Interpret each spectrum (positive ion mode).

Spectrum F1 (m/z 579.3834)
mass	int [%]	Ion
57.0703	22	C4H9+
69.0700	5	C5H9+
71.0857	22	C5H11+
73.0285	11	C3H5O2+
73.0649	11	C4H9O+
80.0545	8
81.0699	4
83.0855	5	C6H11+
85.1011	15	C6H13+
87.0439	16	C4H7O2+
89.0596	100
90.0638	4
97.1011	5	C7H13+
102.0675	7
117.0909	8	C6H13O2+
124.0807	4
133.0859	50
155.1010	4
177.1120	19
199.1254	6
221.1413	6
447.3467	7
Result: Best ion formula, uncertain: C31H56NaO8+. This scan alone may not settle the call. (p = 0.74). Eluted at 5.7 min.

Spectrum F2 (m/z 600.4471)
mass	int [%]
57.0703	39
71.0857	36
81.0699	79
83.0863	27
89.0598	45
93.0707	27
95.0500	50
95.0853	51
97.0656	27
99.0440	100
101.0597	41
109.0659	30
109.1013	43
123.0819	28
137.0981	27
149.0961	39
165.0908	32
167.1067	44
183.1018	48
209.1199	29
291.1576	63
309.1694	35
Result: Low-mass fragments fit 109.1013 C8H13+, 109.0659 C7H9O+, 97.0656 C6H9O+, 95.0853 C7H11+, 95.0500 C6H7O+, 93.0707 C7H9+, 89.0598 C4H9O2+, 83.0863 C6H11+, 81.0699 C6H9+, 71.0857 C5H11+, 57.0703 C4H9+. Commonly read as 89.0598 (polyethylene glycol unit), though other structures fit. Tentative formulas, best first: C33H62NO8+ 0.48. Eluted at 5.8 min.

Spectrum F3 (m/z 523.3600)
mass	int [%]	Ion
57.0702	8	C4H9+
69.0706	4	C5H9+
71.0857	9	C5H11+
73.0286	14	C3H5O2+
81.0700	6	C6H9+
83.0864	3	C6H11+
85.1011	5	C6H13+
89.0596	18
93.0707	4	C7H9+
95.0852	4	C7H11+
99.0450	3	C5H7O2+
107.0864	3	C8H11+
109.0660	3
109.1022	4	C8H13+
121.1026	3
123.0415	11	C5H8NaO2+
133.0858	8
211.0941	8	C9H16NaO4+
283.1785	3
313.2793	3
447.3512	3
523.3591	100	C28H52NaO7+ (precursor)
Result: Best ion formula, uncertain: C28H52NaO7+. Eluted at 5.7 min.

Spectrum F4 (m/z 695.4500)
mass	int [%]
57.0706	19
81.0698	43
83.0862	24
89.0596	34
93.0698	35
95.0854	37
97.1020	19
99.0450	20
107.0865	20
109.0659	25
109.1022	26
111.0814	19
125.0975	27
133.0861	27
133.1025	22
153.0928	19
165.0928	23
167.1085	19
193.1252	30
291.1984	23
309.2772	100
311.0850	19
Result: Low-mass fragments fit 111.0814 C7H11O+, 109.1022 C8H13+, 109.0659 C7H9O+, 107.0865 C8H11+, 99.0450 C5H7O2+, 97.1020 C7H13+, 95.0854 C7H11+, 93.0698 C7H9+, 89.0596 C4H9O2+, 83.0862 C6H11+, 81.0698 C6H9+, 57.0706 C4H9+. Commonly read as 89.0596 (polyethylene glycol unit), though other structures fit. Eluted at 5.7 min.

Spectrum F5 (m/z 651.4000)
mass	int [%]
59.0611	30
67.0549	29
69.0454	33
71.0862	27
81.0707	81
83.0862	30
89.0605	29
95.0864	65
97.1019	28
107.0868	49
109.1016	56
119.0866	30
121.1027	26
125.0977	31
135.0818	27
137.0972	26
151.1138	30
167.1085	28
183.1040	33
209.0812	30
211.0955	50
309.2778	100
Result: Low-mass fragments fit 137.0972 C9H13O+, 119.0866 C9H11+, 109.1016 C8H13+, 97.1019 C7H13+, 95.0864 C7H11+, 89.0605 C4H9O2+, 83.0862 C6H11+, 81.0707 C6H9+, 71.0862 C5H11+, 69.0454 C3H5N2+, 67.0549 C5H7+, 59.0611 C2H7N2+. Commonly read as 89.0605 (polyethylene glycol unit), though other structures fit. Eluted at 5.7 min.

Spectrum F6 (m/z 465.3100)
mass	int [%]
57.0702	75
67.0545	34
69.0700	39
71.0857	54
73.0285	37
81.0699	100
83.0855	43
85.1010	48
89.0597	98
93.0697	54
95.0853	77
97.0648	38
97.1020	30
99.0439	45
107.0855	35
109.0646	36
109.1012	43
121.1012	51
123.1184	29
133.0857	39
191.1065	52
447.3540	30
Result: Low-mass fragments fit 109.1012 C8H13+, 107.0855 C8H11+, 97.1020 C7H13+, 95.0853 C7H11+, 93.0697 C7H9+, 89.0597 C4H9O2+, 85.1010 C6H13+, 83.0855 C6H11+, 81.0699 C6H9+, 73.0285 C3H5O2+, 71.0857 C5H11+, 69.0700 C5H9+, 67.0545 C5H7+, 57.0702 C4H9+. Commonly read as 89.0597 (polyethylene glycol unit), though other structures fit. Eluted at 5.7 min.

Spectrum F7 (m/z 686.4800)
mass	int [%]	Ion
55.0547	14	C4H7+
57.0703	19	C4H9+
67.0544	16	C5H7+
81.0698	28	C6H9+
83.0856	22	C6H11+
89.0596	28
93.0698	18	C7H9+
95.0853	22	C7H11+
97.1010	40	C7H13+
107.0855	19	C8H11+
109.1011	18	C8H13+
111.0803	13	C7H11O+
121.1010	15
125.0961	59
153.0910	15	C9H13O2+
189.1121	48	C9H17O4+
227.1273	100	C12H19O4+
228.1345	13
245.1373	13	C12H21O5+
397.2219	22	C21H33O7+
415.2334	24	C21H35O8+
481.3520	29	C28H49O6+
Result: Best ion formula, uncertain: C37H68NO10+. Eluted at 5.7 min.

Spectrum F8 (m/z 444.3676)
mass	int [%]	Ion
57.0707	3
69.0707	3
71.0863	2
81.0707	4	C6H9+
83.0499	4
89.0603	2
93.0697	7	C7H9+
95.0490	100	C6H7O+
95.0865	4
96.0523	7
97.0658	4
107.0867	3
109.0658	3
109.1024	4
111.0803	48	C7H11O+
112.0850	3
113.0596	12	C6H9O2+
135.0803	10	C9H11O+
153.0909	52	C9H13O2+
154.0962	5
171.1039	3
427.3646	3
Result: Best ion formula, uncertain: C25H50NO5+. (p = 0.69). Eluted at 5.7 min.

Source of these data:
Sample origin: Homo sapiens
Mass spectrometer: Q Exactive
Study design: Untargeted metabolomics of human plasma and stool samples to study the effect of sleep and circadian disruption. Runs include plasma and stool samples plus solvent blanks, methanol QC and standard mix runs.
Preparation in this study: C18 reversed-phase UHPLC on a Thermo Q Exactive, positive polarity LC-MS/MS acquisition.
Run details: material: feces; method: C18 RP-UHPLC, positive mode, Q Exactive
Study: ONR HumanStudy
Accession: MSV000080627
